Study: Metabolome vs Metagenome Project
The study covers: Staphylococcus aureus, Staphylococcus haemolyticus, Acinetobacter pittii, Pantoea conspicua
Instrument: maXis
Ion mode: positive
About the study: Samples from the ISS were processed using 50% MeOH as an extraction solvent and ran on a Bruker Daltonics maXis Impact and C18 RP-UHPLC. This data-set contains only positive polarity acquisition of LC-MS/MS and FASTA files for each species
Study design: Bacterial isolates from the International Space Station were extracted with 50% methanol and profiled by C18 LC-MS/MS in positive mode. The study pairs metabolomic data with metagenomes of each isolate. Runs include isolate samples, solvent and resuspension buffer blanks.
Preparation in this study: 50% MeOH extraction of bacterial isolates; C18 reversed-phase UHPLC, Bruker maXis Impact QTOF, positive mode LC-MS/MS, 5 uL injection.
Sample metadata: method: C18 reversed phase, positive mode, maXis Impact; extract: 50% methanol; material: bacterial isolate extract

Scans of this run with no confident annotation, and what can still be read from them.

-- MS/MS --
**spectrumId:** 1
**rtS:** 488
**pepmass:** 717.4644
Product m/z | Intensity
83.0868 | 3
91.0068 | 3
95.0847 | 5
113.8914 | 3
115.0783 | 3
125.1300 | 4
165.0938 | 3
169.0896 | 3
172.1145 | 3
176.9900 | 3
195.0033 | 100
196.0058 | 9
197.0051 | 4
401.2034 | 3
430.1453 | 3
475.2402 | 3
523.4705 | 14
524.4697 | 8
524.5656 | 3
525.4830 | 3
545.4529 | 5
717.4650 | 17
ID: Best ion formula, uncertain: C36H71NaO10P+.
Peaks: m/z 717.4650 precursor | m/z 195.0033 C3H9NaO6P+ | m/z 95.0847 C7H11+

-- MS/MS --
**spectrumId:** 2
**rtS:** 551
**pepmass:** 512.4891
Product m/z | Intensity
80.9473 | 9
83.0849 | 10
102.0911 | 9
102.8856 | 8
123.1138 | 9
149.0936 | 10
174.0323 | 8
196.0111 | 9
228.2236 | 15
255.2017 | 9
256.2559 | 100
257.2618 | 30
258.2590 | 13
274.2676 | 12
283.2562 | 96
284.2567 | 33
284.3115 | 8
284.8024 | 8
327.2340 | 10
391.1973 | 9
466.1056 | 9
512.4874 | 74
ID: Fragments with one fitting formula: 83.0849 C6H11+.

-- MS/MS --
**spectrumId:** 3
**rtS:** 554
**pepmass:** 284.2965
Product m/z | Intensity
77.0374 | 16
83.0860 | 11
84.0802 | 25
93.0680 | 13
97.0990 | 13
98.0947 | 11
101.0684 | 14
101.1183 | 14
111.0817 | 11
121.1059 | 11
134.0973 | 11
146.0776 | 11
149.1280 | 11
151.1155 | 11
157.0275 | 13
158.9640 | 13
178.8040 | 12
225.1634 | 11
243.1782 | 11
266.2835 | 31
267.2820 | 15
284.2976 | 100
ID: Fragments with one fitting formula: 84.0802 C5H10N+, 83.0860 C6H11+.

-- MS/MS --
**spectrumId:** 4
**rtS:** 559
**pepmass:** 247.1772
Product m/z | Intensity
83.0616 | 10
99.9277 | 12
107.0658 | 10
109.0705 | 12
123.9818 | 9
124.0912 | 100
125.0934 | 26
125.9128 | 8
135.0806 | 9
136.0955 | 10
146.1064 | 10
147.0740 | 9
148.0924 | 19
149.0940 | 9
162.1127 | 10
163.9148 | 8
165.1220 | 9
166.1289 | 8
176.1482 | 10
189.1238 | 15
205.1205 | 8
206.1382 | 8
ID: The ion at 124.0912 would be the monomer if this is a proton-bound dimer. Fragments with one fitting formula: 162.1127 C7H16NO3+.

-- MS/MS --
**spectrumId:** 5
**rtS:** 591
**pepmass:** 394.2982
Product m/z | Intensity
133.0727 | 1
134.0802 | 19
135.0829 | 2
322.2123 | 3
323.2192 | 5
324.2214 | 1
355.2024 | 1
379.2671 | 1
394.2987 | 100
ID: Fragments with one fitting formula: 134.0802 C5H12NO3+. Formula candidates: C20H44NO4S+ 0.09.

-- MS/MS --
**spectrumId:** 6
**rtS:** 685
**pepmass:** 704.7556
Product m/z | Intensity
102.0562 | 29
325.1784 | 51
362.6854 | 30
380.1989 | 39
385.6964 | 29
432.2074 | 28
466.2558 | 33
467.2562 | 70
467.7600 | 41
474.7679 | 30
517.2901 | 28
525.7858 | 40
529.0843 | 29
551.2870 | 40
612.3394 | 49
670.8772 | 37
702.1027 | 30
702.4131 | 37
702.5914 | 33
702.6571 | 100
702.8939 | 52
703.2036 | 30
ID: Best ion formula, uncertain: C16H5BrCl2KO20+. Much of the strong signal is not assigned to this ion.

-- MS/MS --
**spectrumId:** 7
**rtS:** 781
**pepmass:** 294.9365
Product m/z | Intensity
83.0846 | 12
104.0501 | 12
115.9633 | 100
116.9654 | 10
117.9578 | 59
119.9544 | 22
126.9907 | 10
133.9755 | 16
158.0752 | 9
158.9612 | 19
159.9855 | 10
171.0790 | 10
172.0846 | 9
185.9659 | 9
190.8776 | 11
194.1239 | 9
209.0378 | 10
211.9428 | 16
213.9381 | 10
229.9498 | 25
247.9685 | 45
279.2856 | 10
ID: Fragments with one fitting formula: 83.0846 C6H11+.
